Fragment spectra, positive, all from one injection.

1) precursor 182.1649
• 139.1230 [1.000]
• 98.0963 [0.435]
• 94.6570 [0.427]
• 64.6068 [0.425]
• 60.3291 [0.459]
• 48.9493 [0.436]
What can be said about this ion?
Ion C10H20N3+, likely [M+H]+ of C10H19N3; structure open. Some main peaks are unassigned, so the spectrum may be mixed. tR 537 s. CE 50.

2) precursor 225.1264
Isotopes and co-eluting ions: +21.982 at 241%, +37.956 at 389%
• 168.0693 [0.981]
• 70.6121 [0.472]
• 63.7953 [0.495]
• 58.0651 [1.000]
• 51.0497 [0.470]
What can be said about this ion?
Ion formula C8H21N2O3S+; adduct and structure open. tR 537 s. CE 50.
Annotated peaks: 168.0693: C5H14NO3S+ (loss of C3H7N); 58.0651: C3H8N+ (loss of C5H13NO3S)

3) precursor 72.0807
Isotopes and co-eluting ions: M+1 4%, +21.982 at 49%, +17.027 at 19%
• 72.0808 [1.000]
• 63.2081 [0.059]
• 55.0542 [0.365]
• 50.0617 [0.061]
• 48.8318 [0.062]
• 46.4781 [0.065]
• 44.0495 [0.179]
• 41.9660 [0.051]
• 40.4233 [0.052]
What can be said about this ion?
Ion C4H10N+, likely [M+H]+ of C4H9N; structure open. tR 538 s. CE 50.
Annotated peaks: 72.0808: precursor; 55.0542: C4H7+ (loss of NH3); 44.0495: C2H6N+ (loss of C2H4)
Candidates for C4H9N [M+H]+, with the chance of each: Pyrrolidine, C1CCNC1: 0.18; other: 0.82

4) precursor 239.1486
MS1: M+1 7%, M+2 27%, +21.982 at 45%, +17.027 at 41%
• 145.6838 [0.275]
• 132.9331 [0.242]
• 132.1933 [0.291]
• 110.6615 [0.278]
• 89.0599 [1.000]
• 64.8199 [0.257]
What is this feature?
Ion formula C10H23O6+; adduct and structure open. This scan alone may not settle the call. tR 538 s. CE 50.

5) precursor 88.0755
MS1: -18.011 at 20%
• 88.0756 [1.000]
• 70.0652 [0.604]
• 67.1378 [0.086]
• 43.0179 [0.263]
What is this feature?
Ion C4H10NO+, likely [M+H]+ of C4H9NO; structure open. tR 538 s. CE 50.
Annotated peaks: 88.0756: precursor; 70.0652: C4H8N+ (loss of H2O); 43.0179: C2H3O+ (loss of C2H7N)
Candidates for C4H9NO [M+H]+, with the chance of each: Dimethylacetamide, CC(=O)N(C)C: 0.24; 3-aminobutan-2-one, CC(=O)C(C)N: 0.07; pyrrolidin-3-ol, OC1CCNC1: 0.04; 2-(1-Aziridinyl)ethanol, OCCN1CC1: 0.03; other: 0.62

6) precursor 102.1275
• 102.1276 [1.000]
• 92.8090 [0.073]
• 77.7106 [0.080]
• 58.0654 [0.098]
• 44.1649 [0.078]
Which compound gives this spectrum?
Ion formula C6H16N+; adduct and structure open. This scan alone may not settle the call. tR 538 s. CE 50.

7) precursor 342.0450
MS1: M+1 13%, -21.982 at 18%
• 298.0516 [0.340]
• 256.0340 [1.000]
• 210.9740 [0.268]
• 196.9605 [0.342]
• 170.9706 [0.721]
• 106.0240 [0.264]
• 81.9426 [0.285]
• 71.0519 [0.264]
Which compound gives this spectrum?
Likely inorganic or metal-containing ion. This scan alone may not settle the call. tR 538 s. CE 50.

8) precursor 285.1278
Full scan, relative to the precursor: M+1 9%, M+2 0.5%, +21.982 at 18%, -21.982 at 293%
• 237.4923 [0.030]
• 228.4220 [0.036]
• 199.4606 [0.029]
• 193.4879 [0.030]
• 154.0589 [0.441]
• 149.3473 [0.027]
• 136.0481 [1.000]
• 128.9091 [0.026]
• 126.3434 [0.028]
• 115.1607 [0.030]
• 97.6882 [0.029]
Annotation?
Best ion formula, uncertain: C8H18N6NaO4+. tR 539 s. CE 50.
Annotated peaks: 154.0589: C4H9N3NaO2+ (loss of C4H9N3O2); 136.0481: C4H7N3NaO+ (loss of C4H11N3O3)
Candidates for C4H9N3O2 [2M+Na]+, with the chance of each: 3-Guanidinopropionic acid, NC(N)=NCCC(=O)O: 0.23; other: 0.77

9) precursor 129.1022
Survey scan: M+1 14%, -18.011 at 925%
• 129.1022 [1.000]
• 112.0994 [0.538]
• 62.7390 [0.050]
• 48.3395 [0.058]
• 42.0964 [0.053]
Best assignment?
Ion formula C6H13N2O+; adduct and structure open. This scan alone may not settle the call. tR 539 s. CE 50.

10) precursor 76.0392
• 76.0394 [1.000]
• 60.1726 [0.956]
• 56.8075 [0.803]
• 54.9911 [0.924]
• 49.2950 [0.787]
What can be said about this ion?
Best ion formula, uncertain: C2H6NO2+. This scan alone may not settle the call. Some main peaks are unassigned, so the spectrum may be mixed. tR 539 s. CE 50.

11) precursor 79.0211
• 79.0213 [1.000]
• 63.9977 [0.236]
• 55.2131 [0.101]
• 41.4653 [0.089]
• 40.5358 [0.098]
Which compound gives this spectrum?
Ion formula C2H7OS+; adduct and structure open. This scan alone may not settle the call. tR 539 s. CE 50.

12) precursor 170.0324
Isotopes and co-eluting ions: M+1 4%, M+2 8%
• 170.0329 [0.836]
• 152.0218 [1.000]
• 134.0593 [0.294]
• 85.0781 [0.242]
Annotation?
[M+K]+ of C4H9N3O2, probably Creatine, CN(CC(=O)O)C(=N)N. Class: Carboxylic acids and derivatives. Another ion of the same compound would help confirm this. tR 540 s. CE 50.
Annotated peaks: 170.0329: precursor; 152.0218: C4H7KN3O+ (loss of H2O)

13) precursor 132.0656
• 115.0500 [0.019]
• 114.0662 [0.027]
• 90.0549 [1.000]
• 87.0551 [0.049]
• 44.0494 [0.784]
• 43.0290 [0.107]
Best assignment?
[M+H]+ of C5H9NO3; best candidate, uncertain: N-acetylalanine, CC(=O)NC(C)C(=O)O. Class: Carboxylic acids and derivatives. The spectrum may be mixed. tR 540 s. CE 50.
Annotated peaks: 90.0549: C3H8NO2+ (loss of C2H2O); 44.0494: C2H6N+ (loss of C3H4O3)
Candidates for C5H9NO3 [M+H]+, with the chance of each: N-acetylalanine, CC(=O)NC(C)C(=O)O: 0.61; other: 0.39

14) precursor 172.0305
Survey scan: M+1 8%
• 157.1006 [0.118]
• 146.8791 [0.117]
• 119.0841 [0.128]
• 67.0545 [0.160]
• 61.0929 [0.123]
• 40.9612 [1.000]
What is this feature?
Formula: undetermined. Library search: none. tR 540 s. CE 50.

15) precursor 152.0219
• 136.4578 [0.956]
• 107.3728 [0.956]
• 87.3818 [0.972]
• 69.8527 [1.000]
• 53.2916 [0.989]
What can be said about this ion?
Ion formula C4H7KN3O+; adduct and structure open. Another ion of the same compound would help confirm this. Some main peaks are unassigned, so the spectrum may be mixed. tR 540 s. CE 50.

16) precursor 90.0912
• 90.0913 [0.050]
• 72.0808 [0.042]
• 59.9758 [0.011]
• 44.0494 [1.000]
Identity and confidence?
Ion C4H12NO+, likely [M+H]+ of C4H11NO; structure open. The spectrum may be mixed. tR 540 s. CE 50.
Annotated peaks: 90.0913: precursor; 72.0808: C4H10N+ (loss of H2O); 44.0494: C2H6N+ (loss of C2H6O)
Candidates for C4H11NO [M+H]+, with the chance of each: Dimethylethanolamine, CN(C)CCO: 0.41; 2-(ethylamino)ethanol, CCNCCO: 0.06; other: 0.53

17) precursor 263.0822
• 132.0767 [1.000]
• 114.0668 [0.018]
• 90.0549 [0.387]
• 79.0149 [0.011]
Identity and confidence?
Best ion formula, uncertain: C8H20KN2O3S+. Another ion of the same compound would help confirm this. The spectrum may be mixed. tR 541 s. CE 50.

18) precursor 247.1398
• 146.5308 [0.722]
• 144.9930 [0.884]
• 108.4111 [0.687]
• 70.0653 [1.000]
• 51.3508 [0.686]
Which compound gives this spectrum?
Best ion formula, uncertain: C9H19N4O4+. This scan alone may not settle the call. Some main peaks are unassigned, so the spectrum may be mixed. The spectrum may be mixed. tR 541 s. CE 50.

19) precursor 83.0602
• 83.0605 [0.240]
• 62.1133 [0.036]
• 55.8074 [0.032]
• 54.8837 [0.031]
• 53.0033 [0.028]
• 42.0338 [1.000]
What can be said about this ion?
Ion formula C4H7N2+; adduct and structure open. This scan alone may not settle the call. tR 541 s. CE 50.
Annotated peaks: 83.0605: precursor; 42.0338: C2H4N+ (loss of C2H3N)

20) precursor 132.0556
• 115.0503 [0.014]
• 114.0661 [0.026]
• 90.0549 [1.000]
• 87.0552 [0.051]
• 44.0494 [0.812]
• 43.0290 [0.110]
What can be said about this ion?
Formula: undetermined. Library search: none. The spectrum may be mixed. tR 541 s. CE 50.

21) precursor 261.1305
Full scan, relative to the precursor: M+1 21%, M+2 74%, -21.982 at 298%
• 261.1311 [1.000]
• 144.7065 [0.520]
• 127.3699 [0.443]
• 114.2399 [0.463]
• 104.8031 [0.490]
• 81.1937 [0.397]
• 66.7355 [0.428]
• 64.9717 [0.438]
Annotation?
Ion formula C10H22NaO6+; adduct and structure open. Another ion of the same compound would help confirm this. Some main peaks are unassigned, so the spectrum may be mixed. tR 541 s. CE 50.

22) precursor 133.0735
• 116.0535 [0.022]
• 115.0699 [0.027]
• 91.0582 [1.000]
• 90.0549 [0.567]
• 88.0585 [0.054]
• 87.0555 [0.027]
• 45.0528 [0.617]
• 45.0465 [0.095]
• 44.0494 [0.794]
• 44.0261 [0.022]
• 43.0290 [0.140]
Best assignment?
Formula: undetermined. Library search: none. The spectrum may be mixed. tR 542 s. CE 50.

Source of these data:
Instrument: Thermo Orbitrap Exploris 240
Sample: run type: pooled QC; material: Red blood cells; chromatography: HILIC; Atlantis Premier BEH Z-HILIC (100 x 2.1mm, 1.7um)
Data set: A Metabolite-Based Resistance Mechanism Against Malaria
